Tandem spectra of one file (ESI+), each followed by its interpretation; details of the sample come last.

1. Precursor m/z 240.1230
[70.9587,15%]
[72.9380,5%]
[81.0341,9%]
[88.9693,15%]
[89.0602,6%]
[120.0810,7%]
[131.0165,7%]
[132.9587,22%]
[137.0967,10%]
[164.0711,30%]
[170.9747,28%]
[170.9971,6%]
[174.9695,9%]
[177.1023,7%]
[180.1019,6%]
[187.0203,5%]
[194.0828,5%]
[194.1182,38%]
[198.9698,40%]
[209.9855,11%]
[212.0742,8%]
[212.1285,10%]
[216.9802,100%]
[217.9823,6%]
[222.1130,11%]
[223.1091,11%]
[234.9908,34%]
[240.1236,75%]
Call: Best ion formula, uncertain: C12H18NO4+. This spectrum alone may not be enough to confirm it. Some main peaks are unassigned, so the spectrum may be mixed. Retention 0.9 min.

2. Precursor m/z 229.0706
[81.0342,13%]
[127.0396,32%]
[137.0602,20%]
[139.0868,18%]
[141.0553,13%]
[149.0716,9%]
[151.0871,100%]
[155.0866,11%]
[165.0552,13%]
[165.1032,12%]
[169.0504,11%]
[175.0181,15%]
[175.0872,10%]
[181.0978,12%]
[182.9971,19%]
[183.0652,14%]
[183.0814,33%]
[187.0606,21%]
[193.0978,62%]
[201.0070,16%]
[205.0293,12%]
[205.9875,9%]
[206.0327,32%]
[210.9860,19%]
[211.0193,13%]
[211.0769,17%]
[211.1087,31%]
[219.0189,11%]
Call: Best ion formula, uncertain: C10H13O6+. Some main peaks are unassigned, so the spectrum may be mixed. Retention 1.0 min.

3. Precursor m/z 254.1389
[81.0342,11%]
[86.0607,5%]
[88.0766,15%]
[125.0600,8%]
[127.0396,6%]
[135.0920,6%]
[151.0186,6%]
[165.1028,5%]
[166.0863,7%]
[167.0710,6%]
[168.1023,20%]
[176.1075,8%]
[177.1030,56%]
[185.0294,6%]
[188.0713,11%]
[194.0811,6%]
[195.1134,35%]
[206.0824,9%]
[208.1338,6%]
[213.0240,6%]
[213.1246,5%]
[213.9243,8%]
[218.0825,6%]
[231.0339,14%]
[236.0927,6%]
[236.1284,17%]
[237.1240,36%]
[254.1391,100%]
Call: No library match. No formula scored well. Losses from the precursor: CH2O2 to 208.1338. Small ions: 135.0920 C8H11N2+, 127.0396 C6H7O3+, 125.0600 C7H9O2+, 88.0766 C4H10NO+, 86.0607 C4H8NO+, 81.0342 C5H5O+. Retention 1.0 min.

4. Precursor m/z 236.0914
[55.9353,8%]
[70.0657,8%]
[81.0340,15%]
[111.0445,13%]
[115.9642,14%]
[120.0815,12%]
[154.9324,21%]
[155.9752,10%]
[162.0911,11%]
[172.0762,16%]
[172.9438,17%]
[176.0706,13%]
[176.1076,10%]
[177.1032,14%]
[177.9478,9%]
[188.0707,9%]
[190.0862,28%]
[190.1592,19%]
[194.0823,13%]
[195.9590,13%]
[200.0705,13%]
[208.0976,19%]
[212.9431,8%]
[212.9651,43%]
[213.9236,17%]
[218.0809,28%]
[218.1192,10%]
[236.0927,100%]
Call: Best ion formula, uncertain: C12H14NO4+. This spectrum alone may not be enough to confirm it. Retention 1.0 min.

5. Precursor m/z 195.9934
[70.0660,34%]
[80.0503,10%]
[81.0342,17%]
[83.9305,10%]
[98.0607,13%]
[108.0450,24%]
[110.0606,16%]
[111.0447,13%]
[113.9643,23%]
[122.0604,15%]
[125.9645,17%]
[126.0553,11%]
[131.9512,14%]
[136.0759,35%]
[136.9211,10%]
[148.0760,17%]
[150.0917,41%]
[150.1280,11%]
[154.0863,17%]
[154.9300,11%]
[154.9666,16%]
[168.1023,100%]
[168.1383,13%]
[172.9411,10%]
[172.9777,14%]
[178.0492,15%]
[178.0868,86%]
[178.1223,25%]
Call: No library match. No formula scored well. Losses from the precursor: C3H9N to 136.9211. Retention 1.0 min.

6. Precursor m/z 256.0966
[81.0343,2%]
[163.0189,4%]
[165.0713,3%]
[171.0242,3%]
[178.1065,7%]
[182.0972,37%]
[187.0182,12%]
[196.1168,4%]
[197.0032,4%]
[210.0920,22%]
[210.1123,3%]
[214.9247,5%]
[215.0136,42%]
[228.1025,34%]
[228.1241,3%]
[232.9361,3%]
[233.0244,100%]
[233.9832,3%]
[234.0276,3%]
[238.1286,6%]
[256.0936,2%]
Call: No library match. No formula scored well. Losses from the precursor: CO to 228.1025, CH2O2 to 210.0920, C2H2O3 to 182.0972. Retention 1.0 min.

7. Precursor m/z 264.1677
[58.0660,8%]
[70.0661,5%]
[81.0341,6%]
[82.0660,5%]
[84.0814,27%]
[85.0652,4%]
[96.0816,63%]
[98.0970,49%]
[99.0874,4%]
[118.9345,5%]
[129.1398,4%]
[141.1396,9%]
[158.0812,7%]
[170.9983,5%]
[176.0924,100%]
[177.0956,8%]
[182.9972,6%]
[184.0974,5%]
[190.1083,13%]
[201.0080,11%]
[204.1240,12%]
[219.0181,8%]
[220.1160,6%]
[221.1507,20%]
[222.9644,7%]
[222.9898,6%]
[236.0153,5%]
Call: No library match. No formula scored well. Small ions: 141.1396 C8H17N2+, 98.0970 C6H12N+, 96.0816 C6H10N+, 84.0814 C5H10N+, 81.0341 C5H5O+. Retention 1.0 min.

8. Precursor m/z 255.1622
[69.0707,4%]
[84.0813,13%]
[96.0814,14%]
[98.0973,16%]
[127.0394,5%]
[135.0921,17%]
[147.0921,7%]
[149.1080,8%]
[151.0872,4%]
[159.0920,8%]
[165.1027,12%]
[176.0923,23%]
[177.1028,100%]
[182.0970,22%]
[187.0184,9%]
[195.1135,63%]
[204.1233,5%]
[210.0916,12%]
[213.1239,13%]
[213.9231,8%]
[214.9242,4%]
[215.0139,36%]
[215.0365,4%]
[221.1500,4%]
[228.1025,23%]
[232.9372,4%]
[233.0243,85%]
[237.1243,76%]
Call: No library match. No formula scored well. Small ions: 159.0920 C10H11N2+, 149.1080 C9H13N2+, 147.0921 C9H11N2+, 135.0921 C8H11N2+, 98.0973 C6H12N+, 96.0814 C6H10N+, 84.0813 C5H10N+. Retention 1.0 min.

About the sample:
Source given for the study: cereal vinegar sediment (food)
Instrument: Q Exactive HF-X
Preparation in this study: 100 mg sediment extracted with 80% methanol containing 2-chlorophenylalanine, bead grinding, ultrasonication, centrifugation, 0.22 um filtration. Vanquish UHPLC, HSS T3 column, Q Exactive HF-X, positive mode, DDA HCD.
Run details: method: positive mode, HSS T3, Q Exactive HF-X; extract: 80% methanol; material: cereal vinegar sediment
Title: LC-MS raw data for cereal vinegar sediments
